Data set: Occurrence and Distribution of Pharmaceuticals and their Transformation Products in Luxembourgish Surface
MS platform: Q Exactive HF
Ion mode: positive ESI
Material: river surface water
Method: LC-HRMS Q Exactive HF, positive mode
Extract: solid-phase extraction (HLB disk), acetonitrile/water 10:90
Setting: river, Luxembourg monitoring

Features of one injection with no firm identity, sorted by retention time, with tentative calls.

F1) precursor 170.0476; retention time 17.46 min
strong (>30%): 170.0479 [precursor] 152.0374 [C4H10NO3S+ (H2O lost)]
medium (5-30%): 70.0650 [C4H8N+ (H4O4S lost)] 108.0111 [C2H6NO2S+ (C2H6O2 lost)]
weak (<5%): 134.0267 [C4H8NO2S+ (2 H2O lost)] 98.0964
Result: Tentatively 2-(2-hydroxyethylamino)ethanesulfonic acid, O=S(=O)(O)CCNCCO or a related isomer (C4H11NO4S, [M+H]+). Confidence 0.52.
Chance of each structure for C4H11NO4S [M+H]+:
  2-(2-hydroxyethylamino)ethanesulfonic acid, O=S(=O)(O)CCNCCO (0.45)
  none of these (0.55)

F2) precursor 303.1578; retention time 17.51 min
strong (>30%): 303.1578 [precursor] 285.1477 [C18H21O3+ (H2O lost)]
medium (5-30%): 257.1529 [C17H21O2+ (CH2O2 lost)] 285.1842
Result: Composition C18H23O4+; not identified further. A better scan would help confirm this. Confidence 0.95.

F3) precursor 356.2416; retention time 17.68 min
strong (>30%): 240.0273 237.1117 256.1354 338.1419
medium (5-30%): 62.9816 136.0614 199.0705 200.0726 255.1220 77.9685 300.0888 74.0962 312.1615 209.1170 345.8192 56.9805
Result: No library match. No confident formula. By mass alone: 136.0614 C5H6N5+, 74.0962 C4H12N+.

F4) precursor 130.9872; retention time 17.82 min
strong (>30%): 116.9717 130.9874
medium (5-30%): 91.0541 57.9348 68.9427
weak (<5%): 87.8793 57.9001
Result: Likely inorganic or metal-containing ion. Confidence 0.80.

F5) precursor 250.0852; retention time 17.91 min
strong (>30%): 232.0750 [C16H10NO+ (H2O lost)] 218.0451
medium (5-30%): 250.0854 [precursor] 105.0333 [C7H5O+] 232.1773 204.0806 [C15H10N+ (CH2O2 lost)] 81.0697
weak (<5%): 222.0905 [C15H12NO+ (CO lost)]
Result: C16H12NO2+; most likely C16H11NO2 as [M+H]+. No structure assigned. Confidence 0.85.

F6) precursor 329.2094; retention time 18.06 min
strong (>30%): 251.1786 [C19H23+ (C2H6O3 lost)]
medium (5-30%): 329.2091 [precursor] 98.9839 311.1992 [C21H27O2+ (H2O lost)] 209.1317 [C16H17+] 311.1249 269.1893 [C19H25O+ (C2H4O2 lost)] 195.1163 [C15H15+]
weak (<5%): 142.9380
Result: Tentative composition C21H29O3+. Confidence 0.78.

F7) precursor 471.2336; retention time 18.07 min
strong (>30%): 351.1917 [C21H28NaO3+]
medium (5-30%): 411.2126 [C23H32NaO5+ (C2H4O2 lost)] 251.1786 [C19H23+] 311.1996 [C21H27O2+] 471.2339 [precursor] 369.2032 [C21H30NaO4+] 166.0598 123.0413 [C5H8NaO2+]
weak (<5%): 185.1322 [C14H17+]
Result: C25H36NaO7+; most likely C25H36O7 as [M+Na]+. No structure assigned. Confidence 0.72.
Chance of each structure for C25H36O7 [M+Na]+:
  COC(=O)C1CC2OC23C2CCC4CC(OC(C)=O)CCC4(C)C2C(OC(C)=O)CC13C (0.18)
  COC(=O)C1CC2OC23C2CCC4CC(OC(C)=O)CCC4(C)C2CC(OC(C)=O)C13C (0.07)
  none of these (0.75)

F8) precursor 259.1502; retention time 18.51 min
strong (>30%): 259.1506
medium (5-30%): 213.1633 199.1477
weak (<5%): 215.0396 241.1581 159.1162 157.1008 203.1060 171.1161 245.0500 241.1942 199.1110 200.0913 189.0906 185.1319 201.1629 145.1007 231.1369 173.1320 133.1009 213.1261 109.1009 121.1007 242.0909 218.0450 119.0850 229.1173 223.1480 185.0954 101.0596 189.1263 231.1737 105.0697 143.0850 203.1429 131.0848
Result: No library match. No confident formula. By mass alone: 173.1320 C13H17+, 171.1161 C13H15+, 159.1162 C12H15+, 157.1008 C12H13+, 145.1007 C11H13+, 143.0850 C11H11+, 133.1009 C10H13+, 131.0848 C10H11+, 121.1007 C9H13+, 119.0850 C9H11+, 109.1009 C8H13+, 105.0697 C8H9+.
